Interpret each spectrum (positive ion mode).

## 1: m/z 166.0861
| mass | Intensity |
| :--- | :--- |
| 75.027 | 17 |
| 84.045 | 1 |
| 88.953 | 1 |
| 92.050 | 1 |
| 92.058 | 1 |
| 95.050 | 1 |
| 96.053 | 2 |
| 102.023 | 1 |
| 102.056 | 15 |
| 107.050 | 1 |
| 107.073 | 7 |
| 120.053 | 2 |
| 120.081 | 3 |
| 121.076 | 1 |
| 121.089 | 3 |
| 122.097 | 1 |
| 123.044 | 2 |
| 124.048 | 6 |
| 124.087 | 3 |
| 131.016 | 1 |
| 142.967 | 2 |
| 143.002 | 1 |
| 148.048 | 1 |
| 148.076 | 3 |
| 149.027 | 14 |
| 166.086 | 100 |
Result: Ion formula probably C9H12NO2+. A better scan would help confirm this. Retention time: 0.6 min.

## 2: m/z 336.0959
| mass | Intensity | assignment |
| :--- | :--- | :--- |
| 75.045 | 41 | C3H7O2+ |
| 81.034 | 8 | C5H5O+ |
| 85.029 | 8 | C4H5O2+ |
| 93.055 | 100 | C3H9O3+ |
| 97.029 | 4 | C5H5O2+ |
| 99.045 | 9 | C5H7O2+ |
| 106.073 | 3 |  |
| 109.029 | 22 | C6H5O2+ |
| 110.037 | 7 |  |
| 110.082 | 5 |  |
| 127.039 | 25 | C6H7O3+ |
| 188.858 | 3 |  |
| 191.001 | 53 | C6H7O5S+ |
| 209.012 | 19 | C6H9O6S+ |
| 265.038 | 12 | C9H13O7S+ (H9NO3 lost) |
| 307.120 | 3 |  |
| 309.317 | 4 |  |
| 319.071 | 4 | C9H19O10S+ (NH3 lost) |
Result: Tentatively O=S(=O)(O)CC1OC(OCC(O)CO)C(O)C(O)C1O or a related isomer (C9H18O10S, [M+NH4]+). Confidence 0.68. Retention time: 0.7 min.
Ranked candidates for C9H18O10S [M+NH4]+: 68% O=S(=O)(O)CC1OC(OCC(O)CO)C(O)C(O)C1O; 9% O=S(=O)(O)CC1OC(OC(CO)CO)C(O)C(O)C1O; 23% not listed

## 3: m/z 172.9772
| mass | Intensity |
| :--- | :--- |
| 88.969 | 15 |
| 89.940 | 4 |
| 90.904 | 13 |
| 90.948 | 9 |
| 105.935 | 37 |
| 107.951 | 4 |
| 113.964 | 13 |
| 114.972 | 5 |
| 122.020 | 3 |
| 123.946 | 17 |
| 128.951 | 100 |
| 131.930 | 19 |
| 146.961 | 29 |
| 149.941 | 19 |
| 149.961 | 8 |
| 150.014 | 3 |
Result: Likely inorganic or metal-containing ion. Confidence 0.80. Retention time: 0.7 min.

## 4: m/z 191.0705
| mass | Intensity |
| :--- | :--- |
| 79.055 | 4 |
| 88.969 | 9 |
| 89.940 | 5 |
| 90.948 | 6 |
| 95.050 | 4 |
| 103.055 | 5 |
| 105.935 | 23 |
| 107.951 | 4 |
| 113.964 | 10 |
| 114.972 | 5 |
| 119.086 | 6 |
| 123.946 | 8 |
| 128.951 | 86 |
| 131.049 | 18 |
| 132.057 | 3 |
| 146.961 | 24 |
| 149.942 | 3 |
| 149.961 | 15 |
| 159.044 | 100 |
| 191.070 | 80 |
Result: Composition C11H11O3+; not identified further. Retention time: 0.8 min.

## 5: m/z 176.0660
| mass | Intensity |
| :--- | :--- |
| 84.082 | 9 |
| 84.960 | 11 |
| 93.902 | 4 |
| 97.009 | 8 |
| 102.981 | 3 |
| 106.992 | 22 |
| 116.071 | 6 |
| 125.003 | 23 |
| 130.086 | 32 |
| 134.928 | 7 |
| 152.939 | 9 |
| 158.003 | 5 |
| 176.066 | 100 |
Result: No formula scored well. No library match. Retention time: 0.8 min.

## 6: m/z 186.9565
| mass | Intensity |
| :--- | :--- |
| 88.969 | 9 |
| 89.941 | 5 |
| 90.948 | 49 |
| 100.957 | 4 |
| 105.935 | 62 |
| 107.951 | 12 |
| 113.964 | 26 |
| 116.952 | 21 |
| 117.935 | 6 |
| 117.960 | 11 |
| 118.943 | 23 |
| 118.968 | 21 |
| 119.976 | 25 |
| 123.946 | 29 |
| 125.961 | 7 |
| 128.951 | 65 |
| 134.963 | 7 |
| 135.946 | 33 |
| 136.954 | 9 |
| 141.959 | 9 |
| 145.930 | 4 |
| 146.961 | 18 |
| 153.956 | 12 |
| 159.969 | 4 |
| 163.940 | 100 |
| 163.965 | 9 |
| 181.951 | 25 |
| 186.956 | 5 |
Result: Likely inorganic or metal-containing ion. Confidence 0.80. Retention time: 0.8 min.

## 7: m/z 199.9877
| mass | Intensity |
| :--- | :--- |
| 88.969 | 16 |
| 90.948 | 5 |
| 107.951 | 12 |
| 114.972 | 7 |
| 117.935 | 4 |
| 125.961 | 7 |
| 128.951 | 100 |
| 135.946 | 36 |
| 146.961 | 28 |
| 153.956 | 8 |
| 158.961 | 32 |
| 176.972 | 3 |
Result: Likely inorganic or metal-containing ion. Confidence 0.80. Retention time: 0.9 min.

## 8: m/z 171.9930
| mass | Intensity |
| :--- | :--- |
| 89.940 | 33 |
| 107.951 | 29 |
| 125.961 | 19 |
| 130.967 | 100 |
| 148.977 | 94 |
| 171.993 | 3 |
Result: Likely inorganic or metal-containing ion. Confidence 0.80. Retention time: 0.9 min.

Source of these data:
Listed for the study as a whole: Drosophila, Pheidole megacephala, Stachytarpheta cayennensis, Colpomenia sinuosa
Instrument: Q Exactive
Material: insect
Method: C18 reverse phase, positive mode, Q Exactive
Extract: methanol-water (4:1)
Latitude and longitude as deposited: 21.64 N, 158.07 W
Study: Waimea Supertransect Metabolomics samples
